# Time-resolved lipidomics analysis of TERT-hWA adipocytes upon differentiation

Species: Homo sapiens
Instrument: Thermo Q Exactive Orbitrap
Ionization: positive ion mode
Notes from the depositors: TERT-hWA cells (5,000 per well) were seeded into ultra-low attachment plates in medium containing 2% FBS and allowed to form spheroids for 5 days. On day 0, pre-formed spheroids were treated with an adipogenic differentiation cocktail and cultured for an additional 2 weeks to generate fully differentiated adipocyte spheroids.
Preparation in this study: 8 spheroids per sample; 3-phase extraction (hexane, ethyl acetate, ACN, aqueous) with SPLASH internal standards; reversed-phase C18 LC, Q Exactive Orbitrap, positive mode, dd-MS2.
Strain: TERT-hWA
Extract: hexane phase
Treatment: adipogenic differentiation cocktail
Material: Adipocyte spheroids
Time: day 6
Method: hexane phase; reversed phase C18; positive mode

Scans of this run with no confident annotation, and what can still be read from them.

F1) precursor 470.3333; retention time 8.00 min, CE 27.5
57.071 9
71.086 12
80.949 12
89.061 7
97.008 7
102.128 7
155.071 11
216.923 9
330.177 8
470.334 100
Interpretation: Best ion formula, uncertain: C22H48NO9+. Another ion of the same compound would help confirm this. The spectrum may be mixed.

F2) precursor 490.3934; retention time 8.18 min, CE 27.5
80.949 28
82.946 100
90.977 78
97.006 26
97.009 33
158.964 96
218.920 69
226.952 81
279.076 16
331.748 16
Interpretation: Not annotated.

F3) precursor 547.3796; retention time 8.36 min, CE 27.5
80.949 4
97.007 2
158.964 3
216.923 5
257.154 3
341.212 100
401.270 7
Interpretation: Formula candidates: C36H51O4+ 0.66. If right, neutral C36H50O4, [M+H]+. If C36H51O4+: assigned ions: 401.270 C25H37O4+, 341.212 C22H29O3+.

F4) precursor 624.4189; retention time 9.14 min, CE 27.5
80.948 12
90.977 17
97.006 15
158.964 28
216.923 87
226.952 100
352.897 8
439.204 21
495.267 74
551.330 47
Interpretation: Best ion formula, uncertain: C38H59NO4P+. Another ion of the same compound would help confirm this. Some main peaks are unassigned, so the spectrum may be mixed.

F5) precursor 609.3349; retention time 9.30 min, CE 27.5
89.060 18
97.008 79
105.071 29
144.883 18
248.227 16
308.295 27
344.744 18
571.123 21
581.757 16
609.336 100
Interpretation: By mass alone: 105.071 C8H9+, 89.060 C4H9O2+.

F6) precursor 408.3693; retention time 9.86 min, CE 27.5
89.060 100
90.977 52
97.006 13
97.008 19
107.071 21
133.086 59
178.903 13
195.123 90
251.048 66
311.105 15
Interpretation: Best ion formula, uncertain: C22H50NO5+. Confidence 0.64. The spectrum may be mixed.
Ranked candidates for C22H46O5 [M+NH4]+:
2-[2-[2-(2-tetradecoxyethoxy)ethoxy]ethoxy]ethanol, CCCCCCCCCCCCCCOCCOCCOCCOCCO, p=39%
CCCCCCCCCCCCC(C)OCCOCCOCCOCCO (in silico), p=3%
other, p=58%
Fragment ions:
107.071 = C4H11O3+
195.123 = C8H19O5+

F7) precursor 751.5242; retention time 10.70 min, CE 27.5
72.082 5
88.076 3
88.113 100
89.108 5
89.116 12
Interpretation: Best ion formula, uncertain: C41H77NaO8P+. Another ion of the same compound would help confirm this. Some main peaks are unassigned, so the spectrum may be mixed. The spectrum may be mixed.

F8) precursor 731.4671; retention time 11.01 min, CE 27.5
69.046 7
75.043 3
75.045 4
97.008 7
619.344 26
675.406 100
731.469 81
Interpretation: Neutral losses: C4H8 to 675.406. By mass alone: 69.046 C3H5N2+.

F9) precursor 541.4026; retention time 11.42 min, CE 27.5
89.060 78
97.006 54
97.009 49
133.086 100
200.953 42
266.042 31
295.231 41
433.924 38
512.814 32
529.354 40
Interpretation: Ion formula C33H58KO3+; adduct and structure open. Another ion of the same compound would help confirm this. Some main peaks are unassigned, so the spectrum may be mixed.

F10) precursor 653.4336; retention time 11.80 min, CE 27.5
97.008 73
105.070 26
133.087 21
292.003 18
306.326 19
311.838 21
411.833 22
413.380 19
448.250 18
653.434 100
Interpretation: By mass alone: 133.087 C6H13O3+, 105.070 C8H9+.

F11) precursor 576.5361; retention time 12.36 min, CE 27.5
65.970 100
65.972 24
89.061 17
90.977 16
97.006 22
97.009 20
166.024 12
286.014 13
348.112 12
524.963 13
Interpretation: Reads as inorganic or metal-containing ion. Confidence 0.65.

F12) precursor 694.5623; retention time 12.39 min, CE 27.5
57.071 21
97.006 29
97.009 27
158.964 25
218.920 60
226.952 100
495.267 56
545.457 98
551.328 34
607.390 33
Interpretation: Unassigned.

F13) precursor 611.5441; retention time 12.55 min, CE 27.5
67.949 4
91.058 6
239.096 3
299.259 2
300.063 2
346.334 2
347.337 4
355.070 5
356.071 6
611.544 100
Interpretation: Unknown.

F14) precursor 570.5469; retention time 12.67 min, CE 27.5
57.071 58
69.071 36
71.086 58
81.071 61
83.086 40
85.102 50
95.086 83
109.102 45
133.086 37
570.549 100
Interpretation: Best ion formula, uncertain: C35H72NO4+. The call may need more than this one scan. Confidence 0.80.
Fragment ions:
57.071 = C4H9+
69.071 = C5H9+
71.086 = C5H11+
81.071 = C6H9+
83.086 = C6H11+
85.102 = C6H13+
95.086 = C7H11+
109.102 = C8H13+
570.549 = C35H72NO4+ precursor

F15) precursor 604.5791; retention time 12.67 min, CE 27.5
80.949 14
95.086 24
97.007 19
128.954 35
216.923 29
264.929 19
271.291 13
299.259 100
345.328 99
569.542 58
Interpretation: By mass alone: 95.086 C7H11+.

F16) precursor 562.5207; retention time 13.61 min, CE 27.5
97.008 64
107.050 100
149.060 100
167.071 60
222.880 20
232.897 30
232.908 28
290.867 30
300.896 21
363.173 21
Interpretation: C36H68NO3+; most likely C36H64O3 as [M+NH4]+. No structure assigned.

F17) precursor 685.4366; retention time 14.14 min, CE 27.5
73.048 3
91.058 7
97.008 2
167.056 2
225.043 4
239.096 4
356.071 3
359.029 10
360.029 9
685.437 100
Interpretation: Ion formula C42H63NaO4P+; adduct and structure open. Another ion of the same compound would help confirm this.

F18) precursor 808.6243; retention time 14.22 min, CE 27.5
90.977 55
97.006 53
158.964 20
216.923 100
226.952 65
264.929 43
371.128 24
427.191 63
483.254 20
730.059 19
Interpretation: Unassigned.

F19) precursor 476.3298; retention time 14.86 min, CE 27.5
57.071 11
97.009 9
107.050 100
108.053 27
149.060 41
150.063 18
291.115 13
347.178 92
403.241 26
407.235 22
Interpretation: Formula candidates: C28H47NO3P+ 0.23. By mass alone: 107.050 C7H7O+.

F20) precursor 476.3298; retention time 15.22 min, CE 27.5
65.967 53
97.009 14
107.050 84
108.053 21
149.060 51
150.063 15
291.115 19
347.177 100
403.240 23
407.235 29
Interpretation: By mass alone: 107.050 C7H7O+.

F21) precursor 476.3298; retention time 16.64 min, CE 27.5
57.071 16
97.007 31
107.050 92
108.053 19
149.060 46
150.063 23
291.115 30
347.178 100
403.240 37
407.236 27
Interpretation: By mass alone: 107.050 C7H7O+.

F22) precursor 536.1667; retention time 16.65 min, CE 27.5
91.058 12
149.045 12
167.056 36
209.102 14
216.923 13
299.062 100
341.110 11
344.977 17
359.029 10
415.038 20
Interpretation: Reads as siloxane background ion. Confidence 0.95.

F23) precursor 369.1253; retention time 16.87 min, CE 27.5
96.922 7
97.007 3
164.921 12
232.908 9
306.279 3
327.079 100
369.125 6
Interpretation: C21H22O4P+; most likely C21H21O4P as [M+H]+. No structure assigned. Class: Organic phosphoric acids and derivatives. A better scan would help confirm this. Confidence 0.91.
Ranked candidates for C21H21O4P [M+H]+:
2-Isopropylphenyl diphenyl phosphate, CC(C)c1ccccc1OP(=O)(Oc1ccccc1)Oc1ccccc1, p=22%
diphenyl (4-propan-2-ylphenyl) phosphate, CC(C)c1ccc(OP(=O)(Oc2ccccc2)Oc2ccccc2)cc1, p=6%
other, p=72%
Fragment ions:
327.079 = C18H16O4P+ (loss of C3H6)
369.125 = C21H22O4P+ precursor

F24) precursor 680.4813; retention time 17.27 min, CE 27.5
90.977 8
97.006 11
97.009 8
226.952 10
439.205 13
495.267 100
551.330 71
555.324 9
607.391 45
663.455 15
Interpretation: Tentatively Tris(2,4-di-tert-butylphenyl)phosphate, CC(C)(C)c1ccc(OP(=O)(Oc2ccc(C(C)(C)C)cc2C(C)(C)C)Oc2ccc(C(C)(C)C)cc2C(C)(C)C)c(C(C)(C)C)c1 (C42H63O4P, [M+NH4]+). Class: Organic phosphoric acids and derivatives. Confidence 0.62.
Ranked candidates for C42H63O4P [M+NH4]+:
Tris(2,4-di-tert-butylphenyl)phosphate, CC(C)(C)c1ccc(OP(=O)(Oc2ccc(C(C)(C)C)cc2C(C)(C)C)Oc2ccc(C(C)(C)C)cc2C(C)(C)C)c(C(C)(C)C)c1, p=62%
other, p=38%
Fragment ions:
97.006 = CH6O3P+
439.205 = C26H32O4P+
495.267 = C30H40O4P+
551.330 = C34H48O4P+
663.455 = C42H64O4P+ (loss of NH3)

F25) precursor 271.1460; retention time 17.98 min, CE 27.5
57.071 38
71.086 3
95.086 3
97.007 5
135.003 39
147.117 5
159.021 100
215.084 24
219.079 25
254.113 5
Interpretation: Best ion formula, uncertain: C14H24O3P+. The call may need more than this one scan. Confidence 0.67. The spectrum may be mixed.
Ranked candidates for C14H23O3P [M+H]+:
(2,4-ditert-butylphenyl) dihydrogen phosphite, CC(C)(C)c1ccc(OP(O)O)c(C(C)(C)C)c1, p=23%
other, p=77%
Fragment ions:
57.071 = C4H9+
147.117 = C11H15+
159.021 = C6H8O3P+
215.084 = C10H16O3P+ (loss of C4H8)

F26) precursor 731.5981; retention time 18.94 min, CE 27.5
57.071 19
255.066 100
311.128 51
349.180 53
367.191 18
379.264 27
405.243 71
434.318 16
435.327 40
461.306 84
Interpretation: No annotation.

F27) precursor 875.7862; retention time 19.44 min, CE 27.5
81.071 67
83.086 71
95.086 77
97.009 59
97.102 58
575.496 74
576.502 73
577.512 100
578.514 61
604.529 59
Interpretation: By mass alone: 97.102 C7H13+, 95.086 C7H11+, 83.086 C6H11+, 81.071 C6H9+.

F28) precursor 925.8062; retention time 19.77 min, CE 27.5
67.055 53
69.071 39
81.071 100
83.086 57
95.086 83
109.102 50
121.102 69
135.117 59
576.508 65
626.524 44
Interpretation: Best ion formula, uncertain: C59H106NO6+.

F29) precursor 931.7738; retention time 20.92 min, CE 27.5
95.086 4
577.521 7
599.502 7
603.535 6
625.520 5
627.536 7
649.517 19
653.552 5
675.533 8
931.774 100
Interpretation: Ion formula C59H104NaO6+; adduct and structure open. Class: Glycerolipids. A better scan would help confirm this. Confidence 0.94.
Fragment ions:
95.086 = C7H11+
599.502 = C37H68NaO4+
603.535 = C37H72NaO4+
675.533 = C43H72NaO4+
931.774 = C59H104NaO6+ precursor

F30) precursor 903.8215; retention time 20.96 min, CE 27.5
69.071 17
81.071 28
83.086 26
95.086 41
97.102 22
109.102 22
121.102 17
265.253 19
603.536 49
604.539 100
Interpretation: Ion formula C57H108NO6+; adduct and structure open. Class: Glycerolipids. What was isolated is the M+1 isotope of that ion. Confidence 0.98.
